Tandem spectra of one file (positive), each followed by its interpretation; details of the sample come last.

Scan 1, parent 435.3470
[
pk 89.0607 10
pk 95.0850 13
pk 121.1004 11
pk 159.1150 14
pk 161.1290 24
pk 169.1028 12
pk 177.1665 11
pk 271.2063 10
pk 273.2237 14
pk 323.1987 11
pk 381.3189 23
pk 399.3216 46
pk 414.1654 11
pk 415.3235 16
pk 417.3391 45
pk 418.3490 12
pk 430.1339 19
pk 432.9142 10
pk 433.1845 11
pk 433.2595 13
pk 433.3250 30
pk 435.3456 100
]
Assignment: Ion formula probably C27H47O4+. Retention 297 s.

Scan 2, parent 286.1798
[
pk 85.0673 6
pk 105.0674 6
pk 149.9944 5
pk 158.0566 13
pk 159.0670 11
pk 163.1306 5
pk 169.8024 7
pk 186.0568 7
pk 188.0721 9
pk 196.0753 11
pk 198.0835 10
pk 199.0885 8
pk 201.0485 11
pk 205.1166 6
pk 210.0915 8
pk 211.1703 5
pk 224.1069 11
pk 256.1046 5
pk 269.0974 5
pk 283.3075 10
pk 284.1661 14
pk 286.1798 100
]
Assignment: Ion formula probably C18H24NO2+. Retention 298 s.

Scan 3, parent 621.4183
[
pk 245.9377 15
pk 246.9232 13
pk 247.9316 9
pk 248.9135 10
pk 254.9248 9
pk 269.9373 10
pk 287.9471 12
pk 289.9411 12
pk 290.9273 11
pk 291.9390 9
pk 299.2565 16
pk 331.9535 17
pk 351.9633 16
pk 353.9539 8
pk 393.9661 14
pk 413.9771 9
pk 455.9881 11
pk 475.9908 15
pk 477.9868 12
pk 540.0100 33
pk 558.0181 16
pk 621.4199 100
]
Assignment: Ion formula probably C30H62NaO11+. Another ion of the same compound would help confirm this. Some main peaks are unassigned, so the spectrum may be mixed. Retention 298 s.

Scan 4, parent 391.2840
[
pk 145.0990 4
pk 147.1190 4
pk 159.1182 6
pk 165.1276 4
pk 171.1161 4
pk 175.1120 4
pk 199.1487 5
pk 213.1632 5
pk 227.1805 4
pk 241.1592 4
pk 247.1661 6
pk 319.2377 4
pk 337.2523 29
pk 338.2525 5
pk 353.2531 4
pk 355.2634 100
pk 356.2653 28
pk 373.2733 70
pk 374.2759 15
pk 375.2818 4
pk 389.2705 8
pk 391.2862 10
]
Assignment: Composition C24H39O4+; not identified further. This scan alone may not settle the call. Retention 299 s.
Fragment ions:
175.1120 = C12H15O+
213.1632 = C16H21+
337.2523 = C24H33O+ loss of 3 H2O
355.2634 = C24H35O2+ loss of 2 H2O
373.2733 = C24H37O3+ loss of H2O
391.2862 = C24H39O4+ precursor

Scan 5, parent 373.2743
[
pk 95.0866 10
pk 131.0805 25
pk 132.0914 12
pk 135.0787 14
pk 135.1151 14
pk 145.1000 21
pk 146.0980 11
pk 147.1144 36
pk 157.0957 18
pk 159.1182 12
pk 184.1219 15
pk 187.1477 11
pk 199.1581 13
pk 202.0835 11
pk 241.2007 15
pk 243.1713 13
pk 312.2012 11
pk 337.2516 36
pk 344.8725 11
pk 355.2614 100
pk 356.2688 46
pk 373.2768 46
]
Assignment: Composition C24H37O3+; not identified further. Retention 299 s.

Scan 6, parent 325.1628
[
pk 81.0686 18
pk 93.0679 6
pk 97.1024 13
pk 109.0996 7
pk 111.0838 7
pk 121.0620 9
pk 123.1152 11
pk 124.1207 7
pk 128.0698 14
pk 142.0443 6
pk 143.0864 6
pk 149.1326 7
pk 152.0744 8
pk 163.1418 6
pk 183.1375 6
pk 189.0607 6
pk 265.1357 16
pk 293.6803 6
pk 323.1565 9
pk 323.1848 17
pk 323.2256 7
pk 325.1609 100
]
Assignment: Ion formula probably C15H26NaO6+. This scan alone may not settle the call. Retention 300 s.

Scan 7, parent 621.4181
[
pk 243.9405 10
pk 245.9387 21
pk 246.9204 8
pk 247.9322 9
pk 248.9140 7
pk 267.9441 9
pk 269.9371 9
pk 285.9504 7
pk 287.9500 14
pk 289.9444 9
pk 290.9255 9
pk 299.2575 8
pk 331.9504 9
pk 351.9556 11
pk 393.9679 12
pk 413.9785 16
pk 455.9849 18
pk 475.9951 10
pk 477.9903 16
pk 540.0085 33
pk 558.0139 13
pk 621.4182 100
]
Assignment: Ion formula probably C30H62NaO11+. Another ion of the same compound would help confirm this. Some main peaks are unassigned, so the spectrum may be mixed. Retention 300 s.

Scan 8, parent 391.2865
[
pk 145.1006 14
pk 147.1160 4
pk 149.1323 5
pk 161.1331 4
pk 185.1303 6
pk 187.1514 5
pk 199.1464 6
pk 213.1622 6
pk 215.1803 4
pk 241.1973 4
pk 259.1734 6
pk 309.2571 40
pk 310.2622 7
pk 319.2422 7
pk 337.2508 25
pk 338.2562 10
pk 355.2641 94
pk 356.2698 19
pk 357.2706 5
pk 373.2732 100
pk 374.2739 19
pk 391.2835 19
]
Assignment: Tentatively 12-Ketolithocholic acid, CC(CCC(=O)O)C1CCC2C3CCC4CC(O)CCC4(C)C3CC(=O)C12C (C24H38O4, [M+H]+). Likely class: Steroids and steroid derivatives. Retention 302 s.
Fragment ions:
145.1006 = C11H13+
147.1160 = C11H15+
149.1323 = C11H17+
199.1464 = C15H19+
213.1622 = C16H21+
309.2571 = C23H33+ loss of CH6O4
319.2422 = C24H31+ loss of H8O4
337.2508 = C24H33O+ loss of 3 H2O
373.2732 = C24H37O3+ loss of H2O
391.2835 = C24H39O4+ precursor
Structure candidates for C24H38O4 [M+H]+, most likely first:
12-Ketolithocholic acid, CC(CCC(=O)O)C1CCC2C3CCC4CC(O)CCC4(C)C3CC(=O)C12C: 59%
CC(CCC(=O)O)C1CCC2C3CCC4CCCCC4(C)C3C(=O)C(O)C12C: 7%
3beta-Hydroxy-11-oxo-5beta-cholan-24-oic Acid, CC(CCC(=O)O)C1CCC2C3CCC4CC(O)CCC4(C)C3C(=O)CC12C: 4%
3a,7k-chenodeoxy-cholic-acid, CC(CCC(=O)O)C1CCC2C3C(=O)CC4CC(O)CCC4(C)C3CCC12C: 4%
7beta-Hydroxy-12-oxo-5beta-cholan-24-oic Acid, CC(CCC(=O)O)C1CCC2C3C(O)CC4CCCCC4(C)C3CC(=O)C12C: 4%
other: 22%

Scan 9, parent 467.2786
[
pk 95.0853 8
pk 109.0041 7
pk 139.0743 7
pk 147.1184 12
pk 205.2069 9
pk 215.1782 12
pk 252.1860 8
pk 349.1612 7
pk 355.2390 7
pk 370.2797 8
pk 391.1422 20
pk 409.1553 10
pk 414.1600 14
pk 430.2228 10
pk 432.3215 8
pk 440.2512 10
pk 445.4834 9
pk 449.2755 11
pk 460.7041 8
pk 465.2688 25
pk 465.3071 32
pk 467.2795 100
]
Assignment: Fragments with one fitting formula: 95.0853 C7H11+. Retention 302 s.

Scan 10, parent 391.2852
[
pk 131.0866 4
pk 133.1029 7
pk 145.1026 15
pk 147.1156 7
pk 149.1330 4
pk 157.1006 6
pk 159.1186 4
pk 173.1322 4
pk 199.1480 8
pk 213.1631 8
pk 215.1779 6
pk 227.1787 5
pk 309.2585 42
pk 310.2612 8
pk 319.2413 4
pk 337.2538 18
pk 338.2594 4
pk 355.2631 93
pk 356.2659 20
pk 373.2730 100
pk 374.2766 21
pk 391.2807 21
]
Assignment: Tentatively 12-Ketolithocholic acid, CC(CCC(=O)O)C1CCC2C3CCC4CC(O)CCC4(C)C3CC(=O)C12C (C24H38O4, [M+H]+). Likely class: Steroids and steroid derivatives. Retention 303 s.
Fragment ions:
147.1156 = C11H15+
157.1006 = C12H13+
199.1480 = C15H19+
213.1631 = C16H21+
215.1779 = C16H23+
227.1787 = C17H23+
355.2631 = C24H35O2+ loss of 2 H2O
373.2730 = C24H37O3+ loss of H2O
391.2807 = C24H39O4+ precursor
Structure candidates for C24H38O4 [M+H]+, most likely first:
12-Ketolithocholic acid, CC(CCC(=O)O)C1CCC2C3CCC4CC(O)CCC4(C)C3CC(=O)C12C: 59%
CC(CCC(=O)O)C1CCC2C3CCC4CCCCC4(C)C3C(=O)C(O)C12C: 7%
3beta-Hydroxy-11-oxo-5beta-cholan-24-oic Acid, CC(CCC(=O)O)C1CCC2C3CCC4CC(O)CCC4(C)C3C(=O)CC12C: 4%
3a,7k-chenodeoxy-cholic-acid, CC(CCC(=O)O)C1CCC2C3C(=O)CC4CC(O)CCC4(C)C3CCC12C: 4%
7beta-Hydroxy-12-oxo-5beta-cholan-24-oic Acid, CC(CCC(=O)O)C1CCC2C3C(O)CC4CCCCC4(C)C3CC(=O)C12C: 4%
other: 22%

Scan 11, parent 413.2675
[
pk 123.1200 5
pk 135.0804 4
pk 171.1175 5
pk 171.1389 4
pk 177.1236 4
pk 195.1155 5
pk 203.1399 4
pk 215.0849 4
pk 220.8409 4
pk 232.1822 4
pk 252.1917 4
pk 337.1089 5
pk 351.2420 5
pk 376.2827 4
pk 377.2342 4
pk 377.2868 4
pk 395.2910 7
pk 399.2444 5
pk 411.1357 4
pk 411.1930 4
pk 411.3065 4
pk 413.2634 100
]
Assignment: Ion formula probably C24H38NaO4+. This scan alone may not settle the call. Retention 303 s.

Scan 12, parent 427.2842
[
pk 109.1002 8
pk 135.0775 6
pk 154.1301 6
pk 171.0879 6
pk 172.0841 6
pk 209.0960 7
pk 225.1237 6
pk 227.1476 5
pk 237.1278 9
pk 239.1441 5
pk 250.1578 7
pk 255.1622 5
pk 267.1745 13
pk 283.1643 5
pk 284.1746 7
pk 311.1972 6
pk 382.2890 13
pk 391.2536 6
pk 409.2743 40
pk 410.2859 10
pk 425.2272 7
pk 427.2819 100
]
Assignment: Ion formula probably C27H39O4+. Retention 304 s.

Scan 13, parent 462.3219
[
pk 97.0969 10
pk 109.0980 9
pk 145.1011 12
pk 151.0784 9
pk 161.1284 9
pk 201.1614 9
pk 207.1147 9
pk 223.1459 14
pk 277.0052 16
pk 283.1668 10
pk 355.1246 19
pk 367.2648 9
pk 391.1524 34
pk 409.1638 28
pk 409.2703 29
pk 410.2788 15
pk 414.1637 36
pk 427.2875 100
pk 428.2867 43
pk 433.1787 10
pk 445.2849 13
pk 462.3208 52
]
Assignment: Ion formula probably C27H44NO5+. Retention 304 s.

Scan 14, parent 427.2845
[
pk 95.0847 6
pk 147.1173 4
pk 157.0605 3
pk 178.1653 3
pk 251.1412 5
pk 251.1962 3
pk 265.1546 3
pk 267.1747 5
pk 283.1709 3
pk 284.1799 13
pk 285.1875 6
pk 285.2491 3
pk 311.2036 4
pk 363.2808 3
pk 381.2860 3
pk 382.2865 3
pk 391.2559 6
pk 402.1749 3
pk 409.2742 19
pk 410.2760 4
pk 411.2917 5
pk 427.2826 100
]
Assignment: Ion formula probably C27H39O4+. Retention 304 s.

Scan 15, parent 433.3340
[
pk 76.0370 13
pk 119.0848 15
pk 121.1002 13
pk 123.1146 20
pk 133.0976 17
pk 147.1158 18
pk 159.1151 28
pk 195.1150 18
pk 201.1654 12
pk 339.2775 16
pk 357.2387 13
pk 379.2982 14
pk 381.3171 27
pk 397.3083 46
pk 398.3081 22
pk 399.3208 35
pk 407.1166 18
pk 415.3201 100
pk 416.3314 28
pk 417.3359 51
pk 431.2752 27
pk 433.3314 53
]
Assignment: Fragments with one fitting formula: 147.1158 C11H15+, 121.1002 C9H13+, 119.0848 C9H11+. Retention 305 s.

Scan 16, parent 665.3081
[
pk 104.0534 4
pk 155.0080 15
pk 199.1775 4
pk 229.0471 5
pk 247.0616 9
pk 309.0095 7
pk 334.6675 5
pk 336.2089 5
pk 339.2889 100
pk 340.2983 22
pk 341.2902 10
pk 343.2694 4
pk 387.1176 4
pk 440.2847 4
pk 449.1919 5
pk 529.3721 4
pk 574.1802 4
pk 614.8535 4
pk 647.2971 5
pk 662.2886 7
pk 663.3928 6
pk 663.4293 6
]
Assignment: Candidate ion formulas, none certain: C33H49N2O10S+ 0.22. Retention 305 s.

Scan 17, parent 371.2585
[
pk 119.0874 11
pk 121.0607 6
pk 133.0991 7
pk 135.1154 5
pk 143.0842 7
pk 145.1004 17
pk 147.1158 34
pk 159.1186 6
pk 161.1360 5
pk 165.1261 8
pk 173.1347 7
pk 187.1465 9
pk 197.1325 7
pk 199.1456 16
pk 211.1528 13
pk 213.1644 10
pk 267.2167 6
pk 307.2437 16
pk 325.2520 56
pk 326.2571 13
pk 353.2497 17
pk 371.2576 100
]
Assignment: Composition C24H35O3+; not identified further. This scan alone may not settle the call. Retention 305 s.
Fragment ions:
135.1154 = C10H15+
143.0842 = C11H11+
145.1004 = C11H13+
147.1158 = C11H15+
165.1261 = C11H17O+
187.1465 = C14H19+
197.1325 = C15H17+
325.2520 = C23H33O+ loss of CH2O2
371.2576 = C24H35O3+ precursor

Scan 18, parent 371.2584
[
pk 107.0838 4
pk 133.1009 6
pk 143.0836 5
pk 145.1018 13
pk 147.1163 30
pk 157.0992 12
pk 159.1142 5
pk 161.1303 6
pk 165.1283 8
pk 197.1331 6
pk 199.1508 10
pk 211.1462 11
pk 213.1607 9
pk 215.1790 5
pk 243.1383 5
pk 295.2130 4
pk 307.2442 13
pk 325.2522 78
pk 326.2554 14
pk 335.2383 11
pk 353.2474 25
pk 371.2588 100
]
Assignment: Composition C24H35O3+; not identified further. This scan alone may not settle the call. Retention 307 s.
Fragment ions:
133.1009 = C10H13+
147.1163 = C11H15+
211.1462 = C16H19+
215.1790 = C16H23+
243.1383 = C16H19O2+
325.2522 = C23H33O+ loss of CH2O2
353.2474 = C24H33O2+ loss of H2O
371.2588 = C24H35O3+ precursor

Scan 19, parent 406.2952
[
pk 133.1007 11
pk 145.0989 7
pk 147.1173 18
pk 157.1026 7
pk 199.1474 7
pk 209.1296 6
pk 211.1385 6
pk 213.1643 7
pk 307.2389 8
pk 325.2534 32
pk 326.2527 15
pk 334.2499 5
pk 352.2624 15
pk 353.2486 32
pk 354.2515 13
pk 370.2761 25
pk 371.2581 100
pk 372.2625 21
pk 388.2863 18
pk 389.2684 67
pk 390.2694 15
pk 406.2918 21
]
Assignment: Composition C24H40NO4+; not identified further. This scan alone may not settle the call. Retention 308 s.
Fragment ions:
133.1007 = C10H13+
199.1474 = C15H19+
334.2499 = C24H32N+ loss of H8O4
352.2624 = C24H34NO+ loss of 3 H2O
371.2581 = C24H35O3+ loss of H2O + NH3
389.2684 = C24H37O4+ loss of NH3
406.2918 = C24H40NO4+ precursor
Structure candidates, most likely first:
3,12-Diketocholanic acid, CC(CCC(=O)O)C1CCC2C3CCC4CC(=O)CCC4(C)C3CC(=O)C12C as [M+NH4]+: 23%
C=C1C(=O)OCC1C1CCC2(O)C3CCC4CC(O)CCC4(C)C3CCC12C as [M+NH4]+: 13%
CC(CCC(=O)O)C1CCC2C3C(O)CC4CC(N)CCC4(C)C3CC(=O)C12C as [M+H]+: 11%
3,7-Diketocholanic acid, CC(CCC(=O)O)C1CCC2C3C(=O)CC4CC(=O)CCC4(C)C3CCC12C as [M+NH4]+: 5%
other: 48%

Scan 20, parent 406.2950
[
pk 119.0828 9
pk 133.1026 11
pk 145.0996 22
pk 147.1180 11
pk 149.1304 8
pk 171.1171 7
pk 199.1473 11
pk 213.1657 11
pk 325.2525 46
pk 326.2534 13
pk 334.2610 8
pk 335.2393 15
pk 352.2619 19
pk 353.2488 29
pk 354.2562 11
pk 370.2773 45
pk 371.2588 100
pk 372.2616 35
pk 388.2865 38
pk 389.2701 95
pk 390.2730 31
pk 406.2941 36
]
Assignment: Composition C24H40NO4+; not identified further. This scan alone may not settle the call. Retention 308 s.

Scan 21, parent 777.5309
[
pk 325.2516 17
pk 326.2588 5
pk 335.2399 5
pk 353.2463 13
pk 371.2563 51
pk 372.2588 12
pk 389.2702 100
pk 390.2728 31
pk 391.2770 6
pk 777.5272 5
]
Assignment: Composition C48H73O8+; not identified further. Retention 309 s.

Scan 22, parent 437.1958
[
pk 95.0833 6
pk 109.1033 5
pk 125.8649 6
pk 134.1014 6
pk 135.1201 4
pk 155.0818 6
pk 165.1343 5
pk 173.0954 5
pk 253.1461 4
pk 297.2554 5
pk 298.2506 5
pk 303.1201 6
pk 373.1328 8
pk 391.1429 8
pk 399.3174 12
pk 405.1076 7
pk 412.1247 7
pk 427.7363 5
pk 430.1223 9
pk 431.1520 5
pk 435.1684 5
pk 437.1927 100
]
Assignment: Ion formula probably C24H30NaO6+. This scan alone may not settle the call. Retention 309 s.

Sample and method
Sample origin: Homo sapiens
MS platform: maXis impact HD
Preparation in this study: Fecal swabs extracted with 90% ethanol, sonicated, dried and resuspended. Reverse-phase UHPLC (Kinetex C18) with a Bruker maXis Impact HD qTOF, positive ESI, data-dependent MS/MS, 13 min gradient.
Material: stool (fecal swab)
Extract: 90% ethanol-water
Method: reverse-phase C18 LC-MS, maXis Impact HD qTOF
Title: American Gut Phase 1 - Metabolomics
